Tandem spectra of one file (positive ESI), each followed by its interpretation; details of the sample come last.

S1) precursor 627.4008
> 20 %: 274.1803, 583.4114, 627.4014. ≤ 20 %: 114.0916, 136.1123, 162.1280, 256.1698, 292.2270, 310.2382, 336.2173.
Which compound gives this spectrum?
C36H55N2O7+; most likely C36H54N2O7 as [M+H]+. No structure assigned. Observed at 7.9 min.
Assigned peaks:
  627.4014: C36H55N2O7+ precursor
  583.4114: C35H55N2O5+ loss of CO2
  336.2173: C19H30NO4+
  310.2382: C18H32NO3+
  292.2270: C18H30NO2+
  274.1803: C17H24NO2+
  256.1698: C17H22NO+
  162.1280: C11H16N+
  136.1123: C9H14N+
  114.0916: C6H12NO+

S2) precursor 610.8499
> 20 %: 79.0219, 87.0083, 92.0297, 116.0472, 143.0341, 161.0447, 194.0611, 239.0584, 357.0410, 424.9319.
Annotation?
Fragments with one fitting formula: 87.0083 C3H3O3+. Observed at 6.3 min.

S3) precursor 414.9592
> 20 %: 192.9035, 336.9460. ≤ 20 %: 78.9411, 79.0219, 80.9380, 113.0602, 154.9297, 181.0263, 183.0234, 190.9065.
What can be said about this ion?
Reads as inorganic or metal-containing ion. Observed at 6.8 min.

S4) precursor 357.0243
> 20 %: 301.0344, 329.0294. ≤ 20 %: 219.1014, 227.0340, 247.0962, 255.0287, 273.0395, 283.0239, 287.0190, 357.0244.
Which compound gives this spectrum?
C17H9O9+; most likely C17H8O9 as [M+H]+. No structure assigned. Observed at 6.3 min.
Assigned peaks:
  357.0244: C17H9O9+ precursor
  329.0294: C16H9O8+ loss of CO
  301.0344: C15H9O7+ loss of C2O2
  273.0395: C14H9O6+ loss of C3O3
  227.0340: C13H7O4+

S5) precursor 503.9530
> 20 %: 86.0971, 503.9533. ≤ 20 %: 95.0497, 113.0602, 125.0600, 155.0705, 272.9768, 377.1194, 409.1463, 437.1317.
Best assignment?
Fragments with one fitting formula: 155.0705 C8H11O3+, 125.0600 C7H9O2+, 113.0602 C6H9O2+, 95.0497 C6H7O+, 86.0971 C5H12N+. Possible markers: 86.0971 (leucine or isoleucine immonium). Observed at 6.4 min.

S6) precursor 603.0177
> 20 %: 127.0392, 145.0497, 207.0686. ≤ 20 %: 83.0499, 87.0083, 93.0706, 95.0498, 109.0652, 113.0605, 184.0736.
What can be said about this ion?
Fragments with one fitting formula: 127.0392 C6H7O3+, 113.0605 C6H9O2+, 109.0652 C7H9O+, 95.0498 C6H7O+, 87.0083 C3H3O3+, 83.0499 C5H7O+. Observed at 7.9 min.

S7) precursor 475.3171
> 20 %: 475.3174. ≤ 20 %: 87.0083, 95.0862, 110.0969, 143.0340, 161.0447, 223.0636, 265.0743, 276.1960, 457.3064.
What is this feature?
Tentative composition C27H43N2O5+. A better scan would help confirm this. Observed at 7.3 min.
Assigned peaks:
  475.3174: C27H43N2O5+ precursor
  457.3064: C27H41N2O4+ loss of H2O
  276.1960: C17H26NO2+
  223.0636: C14H9NO2+•
  161.0447: C6H9O5+
  143.0340: C6H7O4+
  110.0969: C7H12N+
  95.0862: C7H11+
  87.0083: C3H3O3+

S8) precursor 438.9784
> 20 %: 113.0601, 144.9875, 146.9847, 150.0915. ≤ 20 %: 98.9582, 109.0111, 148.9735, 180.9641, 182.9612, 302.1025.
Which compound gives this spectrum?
Fragments with one fitting formula: 150.0915 C9H12NO+, 113.0601 C6H9O2+. Observed at 7.7 min.

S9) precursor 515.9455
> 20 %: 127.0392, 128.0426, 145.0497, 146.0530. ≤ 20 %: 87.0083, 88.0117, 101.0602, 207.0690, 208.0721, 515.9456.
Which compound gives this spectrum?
Fragments with one fitting formula: 127.0392 C6H7O3+, 87.0083 C3H3O3+. Observed at 8.3 min.

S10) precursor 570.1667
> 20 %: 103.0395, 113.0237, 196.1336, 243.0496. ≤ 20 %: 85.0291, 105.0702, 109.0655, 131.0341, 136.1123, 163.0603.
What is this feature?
Fragments with one fitting formula: 136.1123 C9H14N+, 113.0237 C5H5O3+, 109.0655 C7H9O+, 105.0702 C8H9+, 103.0395 C4H7O3+, 85.0291 C4H5O2+. Observed at 7.0 min.

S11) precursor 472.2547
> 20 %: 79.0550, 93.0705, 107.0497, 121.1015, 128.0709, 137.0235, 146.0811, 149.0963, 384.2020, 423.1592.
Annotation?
Tentative composition C23H38NO9+. Another ion of the same compound would help confirm this. Observed at 8.3 min.
Assigned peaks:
  384.2020: C19H30NO7+ loss of C4H8O2
  149.0963: C10H13O+
  146.0811: C6H12NO3+
  137.0235: C7H5O3+
  128.0709: C6H10NO2+
  121.1015: C9H13+
  107.0497: C7H7O+
  93.0705: C7H9+
  79.0550: C6H7+

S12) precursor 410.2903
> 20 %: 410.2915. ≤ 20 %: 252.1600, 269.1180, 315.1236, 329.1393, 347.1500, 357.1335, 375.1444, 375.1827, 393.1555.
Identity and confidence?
No annotation. Observed at 5.8 min.

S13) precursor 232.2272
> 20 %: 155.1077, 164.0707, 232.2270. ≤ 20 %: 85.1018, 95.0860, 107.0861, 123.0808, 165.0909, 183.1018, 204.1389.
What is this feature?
Tentative composition C13H30NO2+. Observed at 8.1 min.

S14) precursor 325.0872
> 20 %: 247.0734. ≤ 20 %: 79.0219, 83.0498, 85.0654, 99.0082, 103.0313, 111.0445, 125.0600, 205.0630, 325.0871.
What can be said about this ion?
Fragments with one fitting formula: 125.0600 C7H9O2+, 111.0445 C6H7O2+, 99.0082 C4H3O3+, 85.0654 C5H9O+, 83.0498 C5H7O+. Observed at 6.6 min.

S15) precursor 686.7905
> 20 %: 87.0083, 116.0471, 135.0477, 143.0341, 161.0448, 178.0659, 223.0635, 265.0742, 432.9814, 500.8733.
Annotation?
Fragments with one fitting formula: 87.0083 C3H3O3+. Observed at 6.4 min.

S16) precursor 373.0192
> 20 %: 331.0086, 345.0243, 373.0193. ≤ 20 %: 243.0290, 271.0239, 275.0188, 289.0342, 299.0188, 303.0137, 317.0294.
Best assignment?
Mass differences fit CO to 345.0243, C2H2O to 331.0086, C2H2O3 to 299.0188. Candidate ion formulas, none certain: C9H13N2O12S+ 0.11. Observed at 5.4 min.

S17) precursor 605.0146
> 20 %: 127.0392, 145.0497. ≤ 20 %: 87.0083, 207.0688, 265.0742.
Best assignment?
Fragments with one fitting formula: 127.0392 C6H7O3+, 87.0083 C3H3O3+. Observed at 7.9 min.

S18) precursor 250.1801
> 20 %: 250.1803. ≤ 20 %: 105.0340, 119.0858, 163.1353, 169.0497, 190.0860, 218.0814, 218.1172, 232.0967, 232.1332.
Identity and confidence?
Tentative composition C15H24NO2+. Observed at 4.5 min.

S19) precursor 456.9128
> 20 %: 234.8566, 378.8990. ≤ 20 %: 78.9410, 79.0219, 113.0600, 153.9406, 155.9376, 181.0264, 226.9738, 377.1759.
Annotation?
Reads as inorganic or metal-containing ion. Observed at 7.0 min.

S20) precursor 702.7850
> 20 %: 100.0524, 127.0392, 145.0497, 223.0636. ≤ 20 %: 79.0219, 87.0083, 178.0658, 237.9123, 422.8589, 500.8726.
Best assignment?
Fragments with one fitting formula: 127.0392 C6H7O3+, 87.0083 C3H3O3+. Observed at 5.5 min.

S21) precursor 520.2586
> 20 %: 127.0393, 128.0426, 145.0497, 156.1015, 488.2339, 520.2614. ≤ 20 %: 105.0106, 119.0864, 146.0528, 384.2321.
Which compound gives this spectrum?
Mass differences fit CH4O to 488.2339. Fragments with one fitting formula: 127.0393 C6H7O3+, 119.0864 C9H11+. Observed at 8.1 min.

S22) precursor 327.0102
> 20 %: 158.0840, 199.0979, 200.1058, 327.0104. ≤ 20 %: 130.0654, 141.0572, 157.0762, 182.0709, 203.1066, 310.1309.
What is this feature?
Unknown. Observed at 4.4 min.

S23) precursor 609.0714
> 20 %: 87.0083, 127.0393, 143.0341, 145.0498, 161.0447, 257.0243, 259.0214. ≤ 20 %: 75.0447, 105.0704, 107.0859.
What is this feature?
Fragments with one fitting formula: 127.0393 C6H7O3+, 107.0859 C8H11+, 105.0704 C8H9+, 87.0083 C3H3O3+, 75.0447 C3H7O2+. Observed at 8.3 min.

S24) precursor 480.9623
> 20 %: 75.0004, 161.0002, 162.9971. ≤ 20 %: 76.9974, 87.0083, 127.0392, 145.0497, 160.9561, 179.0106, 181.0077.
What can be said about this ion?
Fragments with one fitting formula: 127.0392 C6H7O3+, 87.0083 C3H3O3+. Observed at 7.9 min.

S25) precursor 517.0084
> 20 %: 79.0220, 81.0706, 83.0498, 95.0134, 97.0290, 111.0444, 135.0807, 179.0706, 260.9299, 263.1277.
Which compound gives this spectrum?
Fragments with one fitting formula: 135.0807 C9H11O+, 111.0444 C6H7O2+, 97.0290 C5H5O2+, 95.0134 C5H3O2+, 83.0498 C5H7O+, 81.0706 C6H9+. Observed at 4.9 min.

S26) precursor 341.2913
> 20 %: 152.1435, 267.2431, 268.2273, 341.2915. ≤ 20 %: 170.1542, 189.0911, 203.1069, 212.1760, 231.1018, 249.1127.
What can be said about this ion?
Fragments with one fitting formula: 170.1542 C10H20NO+, 152.1435 C10H18N+. Candidate ion formulas, none certain: C18H37N4O2+ 0.13. Observed at 7.3 min.

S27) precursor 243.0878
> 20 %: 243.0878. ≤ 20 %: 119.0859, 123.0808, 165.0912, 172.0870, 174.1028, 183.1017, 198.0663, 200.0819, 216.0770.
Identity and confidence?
Likely lumichrome, Cc1cc2nc3[nH]c(=O)[nH]c(=O)c3nc2cc1C or a close isomer (C12H10N4O2, [M+H]+). Likely class: Pteridines and derivatives. Observed at 5.2 min.
Assigned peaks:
  243.0878: C12H11N4O2+ precursor
  216.0770: C11H10N3O2+ loss of HCN
  200.0819: C11H10N3O+ loss of HNCO
  198.0663: C11H8N3O+ loss of CH3NO
  172.0870: C10H10N3+ loss of C2HNO2
  119.0859: C9H11+

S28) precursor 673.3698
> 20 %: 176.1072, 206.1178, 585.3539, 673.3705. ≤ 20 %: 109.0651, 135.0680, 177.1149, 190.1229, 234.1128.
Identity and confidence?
Candidate ion formulas, none certain: C36H53N2O10+ 0.15. Observed at 6.9 min.

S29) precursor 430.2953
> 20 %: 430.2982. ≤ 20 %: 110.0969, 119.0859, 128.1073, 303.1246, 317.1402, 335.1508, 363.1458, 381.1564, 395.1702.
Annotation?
Composition C26H40NO4+; not identified further. A better scan would help confirm this. Observed at 7.0 min.
Assigned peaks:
  430.2982: C26H40NO4+ precursor
  128.1073: C7H14NO+
  119.0859: C9H11+
  110.0969: C7H12N+

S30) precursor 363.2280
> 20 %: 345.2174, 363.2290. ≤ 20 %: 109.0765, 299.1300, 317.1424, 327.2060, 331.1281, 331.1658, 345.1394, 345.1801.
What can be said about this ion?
Composition C20H31N2O4+; not identified further. A better scan would help confirm this. Observed at 4.5 min.
Assigned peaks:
  363.2290: C20H31N2O4+ precursor
  345.2174: C20H29N2O3+ loss of H2O
  109.0765: C6H9N2+

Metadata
Source given for the study: environmental samples
MS platform: Q Exactive
Preparation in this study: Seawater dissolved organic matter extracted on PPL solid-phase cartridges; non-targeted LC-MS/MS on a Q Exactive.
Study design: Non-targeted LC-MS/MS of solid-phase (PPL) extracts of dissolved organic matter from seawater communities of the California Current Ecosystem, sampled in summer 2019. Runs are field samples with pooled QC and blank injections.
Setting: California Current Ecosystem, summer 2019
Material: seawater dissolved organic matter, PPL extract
Extract: PPL solid-phase extraction
Data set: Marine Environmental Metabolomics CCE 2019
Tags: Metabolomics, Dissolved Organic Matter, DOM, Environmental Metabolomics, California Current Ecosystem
